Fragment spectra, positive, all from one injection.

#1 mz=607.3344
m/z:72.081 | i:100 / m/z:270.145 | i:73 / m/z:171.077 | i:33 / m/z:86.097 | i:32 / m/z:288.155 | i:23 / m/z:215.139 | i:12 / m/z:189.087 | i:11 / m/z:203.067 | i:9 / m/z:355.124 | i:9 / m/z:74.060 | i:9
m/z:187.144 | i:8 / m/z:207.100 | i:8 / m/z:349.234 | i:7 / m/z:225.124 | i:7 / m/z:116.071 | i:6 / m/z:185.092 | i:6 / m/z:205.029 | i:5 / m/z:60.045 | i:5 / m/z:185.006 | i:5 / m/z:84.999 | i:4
By mass alone: 171.077 C7H11N2O3+, 116.071 C5H10NO2+, 86.097 C5H12N+, 74.060 C3H8NO+, 72.081 C4H10N+, 60.045 C2H6NO+. Possible markers: 86.097 (leucine or isoleucine immonium). Elutes at 103 s.

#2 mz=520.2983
m/z:72.081 | i:100 | ann:C4H10N+ / m/z:270.145 | i:51 | ann:C12H20N3O4+ / m/z:86.097 | i:34 | ann:C5H12N+ / m/z:171.077 | i:27 | ann:C7H11N2O3+ / m/z:288.156 | i:20 | ann:C12H22N3O5+ / m/z:189.087 | i:13 | ann:C7H13N2O4+ / m/z:233.150 | i:12 | ann:C10H21N2O4+ / m/z:215.140 | i:10 | ann:C10H19N2O3+ / m/z:185.165 | i:10 | ann:C10H21N2O+ / m/z:161.092 | i:7 | ann:C6H13N2O3+
m/z:213.160 | i:7 | ann:C11H21N2O2+ / m/z:116.071 | i:7 | ann:C5H10NO2+ / m/z:143.082 | i:6 | ann:C6H11N2O2+ / m/z:225.124 | i:5 | ann:C11H17N2O3+ / m/z:401.241 | i:4 / m/z:314.208 | i:4 / m/z:242.149 | i:3 / m/z:55.055 | i:3 / m/z:60.045 | i:3 / m/z:271.149 | i:3
m/z:98.060 | i:3 / m/z:502.287 | i:2 / m/z:120.066 | i:2
Tentatively Seryl-Threonyl-Valyl-Leucyl-Threonine, CC(C)CC(NC(=O)C(NC(=O)C(NC(=O)C(N)CO)C(C)O)C(C)C)C(=O)NC(C(=O)O)C(C)O or a related isomer (C22H41N5O9, [M+H]+). Elutes at 106 s.
Candidates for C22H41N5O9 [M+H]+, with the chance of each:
- Seryl-Threonyl-Valyl-Leucyl-Threonine, CC(C)CC(NC(=O)C(NC(=O)C(NC(=O)C(N)CO)C(C)O)C(C)C)C(=O)NC(C(=O)O)C(C)O 0.52
- other 0.48

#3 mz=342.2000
m/z:72.081 | i:100 | ann:C4H10N+ / m/z:86.097 | i:97 | ann:C5H12N+ / m/z:182.129 | i:69 | ann:C9H16N3O+ loss of C5H13NaO4 / m/z:118.086 | i:66 | ann:C5H12NO2+ / m/z:70.065 | i:45 | ann:C4H8N+ / m/z:197.129 | i:43 / m/z:84.045 | i:31 | ann:C4H6NO+ / m/z:84.081 | i:30 | ann:C5H10N+ / m/z:83.061 | i:27 | ann:C4H7N2+ / m/z:132.102 | i:24 | ann:C6H14NO2+
m/z:110.071 | i:20 | ann:C5H8N3+ / m/z:129.066 | i:19 | ann:C5H9N2O2+ / m/z:183.114 | i:19 / m/z:129.102 | i:12 / m/z:271.100 | i:9 / m/z:210.125 | i:9 / m/z:102.055 | i:8 | ann:C4H8NO2+ / m/z:69.070 | i:8 | ann:C5H9+ / m/z:156.077 | i:7 | ann:C6H10N3O2+ loss of C8H19NaO3 / m/z:248.098 | i:6
m/z:147.113 | i:6 | ann:C6H15N2O2+ loss of C8H14NNaO3 / m/z:183.132 | i:6 / m/z:138.092 | i:5 | ann:C8H12NO+ / m/z:146.834 | i:5 / m/z:173.925 | i:5 / m/z:207.879 | i:5 / m/z:271.073 | i:5 / m/z:200.045 | i:4
Best ion formula, uncertain: C14H29N3NaO5+. This ion alone may not settle the call. Elutes at 103 s.

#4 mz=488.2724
m/z:86.097 | i:100 | ann:C5H12N+ / m/z:72.081 | i:44 | ann:C4H10N+ / m/z:70.066 | i:42 | ann:C4H8N+ / m/z:129.102 | i:27 / m/z:84.045 | i:25 | ann:C4H6NO+ / m/z:84.081 | i:14 | ann:C5H10N+ / m/z:102.055 | i:13 | ann:C4H8NO2+ / m/z:110.071 | i:11 | ann:C5H8N3+ / m/z:130.087 | i:9 | ann:C6H12NO2+ / m/z:229.120 | i:9
m/z:199.180 | i:8 / m/z:215.138 | i:8 / m/z:260.197 | i:8 | ann:C12H26N3O3+ / m/z:229.156 | i:8 | ann:C11H21N2O3+ / m/z:243.134 | i:8 | ann:C11H19N2O4+ / m/z:147.114 | i:8 | ann:C6H15N2O2+ / m/z:201.124 | i:8 | ann:C9H17N2O3+ / m/z:157.098 | i:7 | ann:C7H13N2O2+ / m/z:245.979 | i:7
Best ion formula, uncertain: C21H38N5O8+. Elutes at 112 s.

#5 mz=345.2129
m/z:86.097 | i:100 | ann:C5H12N+ / m/z:200.140 | i:46 | ann:C9H18N3O2+ loss of C6H11NO3 / m/z:70.065 | i:21 | ann:C4H8N+ / m/z:72.081 | i:17 | ann:C4H10N+ / m/z:199.181 | i:12 | ann:C11H23N2O+ loss of C4H6N2O4 / m/z:183.113 | i:9 | ann:C9H15N2O2+ loss of C6H14N2O3 / m/z:129.102 | i:9 / m/z:155.118 | i:9 | ann:C8H15N2O+ loss of C7H14N2O4 / m/z:228.134 | i:8 | ann:C10H18N3O3+ loss of C5H11NO2 / m/z:84.081 | i:5 | ann:C5H10N+
m/z:116.071 | i:5 | ann:C5H10NO2+ / m/z:141.102 | i:5 | ann:C7H13N2O+ / m/z:130.087 | i:5 | ann:C6H12NO2+ / m/z:110.071 | i:4 / m/z:84.045 | i:3 / m/z:87.056 | i:3 / m/z:147.112 | i:3 / m/z:187.144 | i:3 / m/z:74.061 | i:3 / m/z:242.096 | i:3
m/z:132.102 | i:2 / m/z:194.965 | i:2 / m/z:62.990 | i:2
Tentatively Ile-Asn-Val, CCC(C)C(N)C(=O)NC(CC(N)=O)C(=O)NC(C(=O)O)C(C)C or a related isomer (C15H28N4O5, [M+H]+). Class: Polypeptides. This scan alone may not settle the call. Elutes at 101 s.
Candidates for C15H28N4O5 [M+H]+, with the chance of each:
- Ile-Asn-Val, CCC(C)C(N)C(=O)NC(CC(N)=O)C(=O)NC(C(=O)O)C(C)C 0.34
- Leu-Asn-Val, CC(C)CC(N)C(=O)NC(CC(N)=O)C(=O)NC(C(=O)O)C(C)C 0.06
- other 0.60

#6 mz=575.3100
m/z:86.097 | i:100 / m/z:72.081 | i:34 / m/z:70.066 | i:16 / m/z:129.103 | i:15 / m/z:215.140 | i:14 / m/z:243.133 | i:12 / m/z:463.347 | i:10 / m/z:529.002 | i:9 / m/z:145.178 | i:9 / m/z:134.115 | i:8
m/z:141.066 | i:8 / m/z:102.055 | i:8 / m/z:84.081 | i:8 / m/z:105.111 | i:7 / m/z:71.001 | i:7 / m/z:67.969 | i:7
By mass alone: 141.066 C6H9N2O2+, 102.055 C4H8NO2+, 86.097 C5H12N+, 84.081 C5H10N+, 72.081 C4H10N+, 70.066 C4H8N+. Possible markers: 86.097 (leucine or isoleucine immonium), 70.066 (proline immonium). Elutes at 109 s.

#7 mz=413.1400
m/z:136.062 | i:100 | ann:C5H6N5+ protonated adenine / m/z:162.041 | i:68 | ann:C6H4N5O+ / m/z:281.099 | i:55 / m/z:70.066 | i:38 | ann:C4H8N+ / m/z:86.097 | i:32 | ann:C5H12N+ / m/z:84.081 | i:25 | ann:C5H10N+ / m/z:129.102 | i:23 / m/z:110.072 | i:21 | ann:C5H8N3+ / m/z:72.081 | i:20 | ann:C4H10N+ / m/z:120.066 | i:16 | ann:C4H10NO3+
m/z:120.081 | i:7 | ann:C8H10N+ / m/z:84.045 | i:7 | ann:C4H6NO+ / m/z:130.087 | i:6 | ann:C6H12NO2+ / m/z:159.178 | i:5 / m/z:319.186 | i:5 / m/z:220.783 | i:5 / m/z:189.089 | i:5 | ann:C8H9N6+ / m/z:74.060 | i:4 | ann:C3H8NO+
Likely N6-Threonylcarbamoyladenosine, CC(O)C(NC(=O)Nc1ncnc2c1ncn2C1OC(CO)C(O)C1O)C(=O)O (C15H20N6O8, [M+H]+). Elutes at 113 s.
Candidates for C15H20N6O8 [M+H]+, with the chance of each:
- N6-Threonylcarbamoyladenosine, CC(O)C(NC(=O)Nc1ncnc2c1ncn2C1OC(CO)C(O)C1O)C(=O)O 0.70
- other 0.30

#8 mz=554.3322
m/z:124.087 | i:100 | ann:C6H10N3+ / m/z:209.104 | i:57 | ann:C9H13N4O2+ / m/z:110.072 | i:43 | ann:C5H8N3+ / m/z:70.065 | i:15 | ann:C4H8N+ / m/z:304.177 | i:12 / m/z:322.188 | i:8 | ann:C15H24N5O3+ / m/z:554.335 | i:7 | ann:C25H44N7O7+ precursor / m/z:72.081 | i:7 | ann:C4H10N+
Likely formula C25H43N7O7 ([M+H]+, ion C25H44N7O7+). Class: Polypeptides. Elutes at 108 s.

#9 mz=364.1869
m/z:70.066 | i:100 | ann:C4H8N+ / m/z:116.071 | i:91 | ann:C5H10NO2+ / m/z:120.081 | i:66 | ann:C8H10N+ / m/z:176.107 | i:40 | ann:C11H14NO+ loss of C7H12N2O4 / m/z:86.097 | i:38 | ann:C5H12N+ / m/z:217.118 | i:32 | ann:C9H17N2O4+ loss of C9H9NO / m/z:221.129 | i:30 | ann:C12H17N2O2+ loss of C6H9NO3 / m/z:84.081 | i:18 | ann:C5H10N+ / m/z:72.081 | i:17 | ann:C4H10N+ / m/z:249.124 | i:16 | ann:C13H17N2O3+ loss of C5H9NO2
m/z:129.102 | i:15 / m/z:84.045 | i:13 | ann:C4H6NO+ / m/z:136.076 | i:13 | ann:C8H10NO+ / m/z:110.071 | i:12 | ann:C5H8N3+ / m/z:74.060 | i:9 | ann:C3H8NO+ / m/z:245.130 | i:4 / m/z:364.186 | i:3 | ann:C18H26N3O5+ precursor / m/z:186.091 | i:3 / m/z:102.055 | i:3 / m/z:305.372 | i:3
m/z:117.075 | i:3 / m/z:251.150 | i:3 / m/z:130.050 | i:3 / m/z:265.148 | i:2 / m/z:228.836 | i:2 / m/z:175.119 | i:2 / m/z:87.100 | i:2
Tentatively Phe-Thr-Pro, CC(O)C(NC(=O)C(N)Cc1ccccc1)C(=O)N1CCCC1C(=O)O or a related isomer (C18H25N3O5, [M+H]+). Elutes at 117 s.
Candidates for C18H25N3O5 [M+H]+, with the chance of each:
- Phe-Thr-Pro, CC(O)C(NC(=O)C(N)Cc1ccccc1)C(=O)N1CCCC1C(=O)O 0.62
- Thr-Phe-Pro, CC(O)C(N)C(=O)NC(Cc1ccccc1)C(=O)N1CCCC1C(=O)O 0.06
- other 0.32

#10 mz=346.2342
m/z:86.097 | i:100 | ann:C5H12N+ / m/z:199.181 | i:27 | ann:C11H23N2O+ loss of C5H9NO4 / m/z:200.140 | i:16 | ann:C9H18N3O2+ loss of C7H14O3 / m/z:72.081 | i:15 | ann:C4H10N+ / m/z:70.065 | i:10 | ann:C4H8N+ / m/z:227.176 | i:7 | ann:C12H23N2O2+ loss of C4H9NO3 / m/z:215.141 | i:7 / m/z:110.071 | i:5 | ann:C5H8N3+ / m/z:233.151 | i:5 / m/z:84.081 | i:3
m/z:129.102 | i:3 / m/z:120.081 | i:3 / m/z:155.118 | i:3 / m/z:87.100 | i:3 / m/z:84.045 | i:2
Tentatively Leu-Leu-Thr, CC(C)CC(N)C(=O)NC(CC(C)C)C(=O)NC(C(=O)O)C(C)O or a related isomer (C16H31N3O5, [M+H]+). Class: Polypeptides. Elutes at 99 s.

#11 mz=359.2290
m/z:86.097 | i:100 | ann:C5H12N+ / m/z:72.081 | i:33 | ann:C4H10N+ / m/z:182.129 | i:28 | ann:C9H16N3O+ loss of C7H15NO4 / m/z:183.113 | i:27 | ann:C9H15N2O2+ loss of C7H16N2O3 / m/z:129.102 | i:25 / m/z:132.102 | i:22 | ann:C6H14NO2+ / m/z:118.086 | i:22 | ann:C5H12NO2+ / m/z:84.081 | i:19 | ann:C5H10N+ / m/z:84.045 | i:17 | ann:C4H6NO+ / m/z:196.145 | i:16 | ann:C10H18N3O+ loss of C6H13NO4
m/z:70.066 | i:16 | ann:C4H8N+ / m/z:341.220 | i:16 | ann:C16H29N4O4+ loss of H2O / m/z:83.061 | i:16 | ann:C4H7N2+ / m/z:197.128 | i:15 | ann:C10H17N2O2+ loss of C6H14N2O3 / m/z:200.140 | i:11 | ann:C9H18N3O2+ loss of C7H13NO3 / m/z:199.181 | i:10 | ann:C11H23N2O+ loss of C5H8N2O4 / m/z:129.066 | i:6 | ann:C5H9N2O2+ / m/z:130.086 | i:6 | ann:C6H12NO2+ / m/z:175.119 | i:6 | ann:C6H15N4O2+ loss of C10H16O3 / m/z:116.071 | i:5 | ann:C5H10NO2+
m/z:210.124 | i:5 | ann:C10H16N3O2+ loss of C6H15NO3 / m/z:147.113 | i:5 | ann:C6H15N2O2+ / m/z:136.076 | i:4 | ann:C8H10NO+ / m/z:101.071 | i:4 / m/z:224.140 | i:3 / m/z:162.056 | i:3 / m/z:227.175 | i:3 / m/z:211.107 | i:3 / m/z:314.817 | i:3 / m/z:69.070 | i:3
m/z:186.874 | i:2 / m/z:342.207 | i:2 / m/z:168.031 | i:2
Tentatively Gln-Val-Leu, CC(C)CC(NC(=O)C(NC(=O)C(N)CCC(N)=O)C(C)C)C(=O)O or a related isomer (C16H30N4O5, [M+H]+). Elutes at 94 s.
Candidates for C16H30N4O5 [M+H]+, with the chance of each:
- Gln-Val-Leu, CC(C)CC(NC(=O)C(NC(=O)C(N)CCC(N)=O)C(C)C)C(=O)O 0.18
- Gln-Val-Ile, CCC(C)C(NC(=O)C(NC(=O)C(N)CCC(N)=O)C(C)C)C(=O)O 0.10
- Gln-Leu-Val, CC(C)CC(NC(=O)C(N)CCC(N)=O)C(=O)NC(C(=O)O)C(C)C 0.05
- other 0.67

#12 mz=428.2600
m/z:70.066 | i:100 | ann:C4H8N+ / m/z:428.262 | i:86 | ann:C18H34N7O5+ precursor / m/z:72.081 | i:67 | ann:C4H10N+ / m/z:86.097 | i:45 | ann:C5H12N+ / m/z:136.075 | i:28 | ann:C8H10NO+ / m/z:313.198 | i:15 | ann:C13H25N6O3+ loss of C5H9NO2 / m/z:116.071 | i:15 | ann:C5H10NO2+ / m/z:129.102 | i:15 / m/z:84.081 | i:13 | ann:C5H10N+ / m/z:84.044 | i:13 | ann:C4H6NO+
m/z:110.072 | i:13 | ann:C5H8N3+ / m/z:331.208 | i:12 / m/z:187.108 | i:12 | ann:C8H15N2O3+ / m/z:120.080 | i:11 | ann:C8H10N+ / m/z:112.087 | i:9 | ann:C5H10N3+ / m/z:229.155 | i:9 | ann:C11H21N2O3+ loss of C7H13N5O2 / m/z:115.087 | i:8 | ann:C5H11N2O+ / m/z:215.140 | i:7 | ann:C10H19N2O3+ / m/z:197.105 | i:7 / m/z:236.068 | i:6
m/z:172.108 | i:6 | ann:C7H14N3O2+ / m/z:113.036 | i:6 / m/z:154.184 | i:6 / m/z:50.926 | i:6 / m/z:54.048 | i:5
Likely formula C18H33N7O5 ([M+H]+, ion C18H34N7O5+). Elutes at 112 s.
Candidates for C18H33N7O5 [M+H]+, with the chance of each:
- CC(C)C(N)C(=O)NCC(=O)NC(CCCNC(=N)N)C(=O)N1CCCC1C(=O)O (in silico) 0.10
- other 0.90

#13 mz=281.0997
m/z:136.062 | i:100 | ann:C5H6N5+ loss of C5H7NO4 / m/z:162.041 | i:62 | ann:C6H4N5O+ loss of C4H9NO3 / m/z:120.081 | i:17 / m/z:86.097 | i:15 / m/z:281.099 | i:12 | ann:C10H13N6O4+ precursor / m/z:84.081 | i:12 | ann:C5H10N+ loss of C5H3N5O4 / m/z:70.066 | i:9 | ann:C4H8N+ / m/z:72.081 | i:9 | ann:C4H10N+ / m/z:120.066 | i:5 | ann:C4H10NO3+ loss of C6H3N5O / m/z:110.071 | i:5 | ann:C5H8N3+ loss of C5H5N3O4
m/z:84.045 | i:4 | ann:C4H6NO+ loss of C6H7N5O3 / m/z:129.102 | i:4 / m/z:74.060 | i:3 / m/z:135.826 | i:3 / m/z:223.110 | i:2 / m/z:131.090 | i:2
[M+H]+ of C10H12N6O4; best candidate, uncertain: 3-hydroxy-2-(7H-purin-6-ylcarbamoylamino)butanoic acid, CC(O)C(NC(=O)Nc1ncnc2nc[nH]c12)C(=O)O. Elutes at 115 s.
Candidates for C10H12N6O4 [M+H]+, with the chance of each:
- 3-hydroxy-2-(7H-purin-6-ylcarbamoylamino)butanoic acid, CC(O)C(NC(=O)Nc1ncnc2nc[nH]c12)C(=O)O 0.63
- other 0.37

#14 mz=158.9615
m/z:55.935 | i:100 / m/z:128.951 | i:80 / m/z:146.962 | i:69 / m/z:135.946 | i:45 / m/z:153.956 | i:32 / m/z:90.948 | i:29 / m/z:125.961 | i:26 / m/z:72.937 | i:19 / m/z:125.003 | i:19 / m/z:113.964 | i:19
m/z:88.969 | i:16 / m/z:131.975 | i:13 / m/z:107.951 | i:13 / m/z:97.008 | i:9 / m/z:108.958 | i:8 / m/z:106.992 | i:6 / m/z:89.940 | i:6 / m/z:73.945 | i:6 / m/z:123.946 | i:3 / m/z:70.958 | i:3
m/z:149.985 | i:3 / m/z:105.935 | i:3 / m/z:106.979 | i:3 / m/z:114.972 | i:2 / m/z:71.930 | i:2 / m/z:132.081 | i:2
Reads as inorganic or metal-containing ion. Elutes at 95 s.

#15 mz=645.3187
m/z:86.097 | i:100 | ann:C5H12N+ / m/z:186.087 | i:34 | ann:C7H12N3O3+ / m/z:187.072 | i:28 | ann:C7H11N2O4+ / m/z:159.077 | i:27 | ann:C6H11N2O3+ / m/z:300.156 | i:14 | ann:C13H22N3O5+ / m/z:70.066 | i:14 | ann:C4H8N+ / m/z:109.893 | i:8 / m/z:323.143 | i:8 / m/z:452.521 | i:7 / m/z:219.878 | i:7
m/z:594.700 | i:7 / m/z:77.897 | i:7 / m/z:79.898 | i:7 / m/z:78.878 | i:7 / m/z:69.897 | i:6
Best ion formula, uncertain: C26H45N8O11+. Elutes at 99 s.

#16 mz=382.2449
m/z:110.071 | i:100 | ann:C5H8N3+ / m/z:223.156 | i:55 | ann:C11H19N4O+ loss of C7H13NO3 / m/z:251.151 | i:43 | ann:C12H19N4O2+ loss of C6H13NO2 / m/z:86.097 | i:32 | ann:C5H12N+ / m/z:72.081 | i:30 | ann:C4H10N+ / m/z:178.134 | i:18 | ann:C10H16N3+ / m/z:70.065 | i:17 | ann:C4H8N+ / m/z:129.103 | i:14 / m/z:84.081 | i:8 | ann:C5H10N+ / m/z:136.076 | i:7 | ann:C8H10NO+
m/z:268.129 | i:7 | ann:C12H18N3O4+ loss of C6H14N2 / m/z:382.248 | i:5 | ann:C18H32N5O4+ precursor / m/z:245.187 | i:5 | ann:C12H25N2O3+ loss of C6H7N3O / m/z:156.078 | i:5 | ann:C6H10N3O2+ / m/z:297.331 | i:4 / m/z:196.069 | i:4 / m/z:73.084 | i:4 / m/z:76.059 | i:4 / m/z:67.900 | i:3
Tentatively CCC(C)C(NC(=O)C(Cc1cnc[nH]1)NC(=O)C(N)CC(C)C)C(=O)O or a related isomer (C18H31N5O4, [M+H]+). Class: Polypeptides. Elutes at 101 s.

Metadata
Sample origin: Mus musculus
Instrument: Q Exactive
Extract: methanol-water (1:1)
Material: colon
Method: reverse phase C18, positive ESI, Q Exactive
Project: ABX 3D Mouse Plates 1-16
Repository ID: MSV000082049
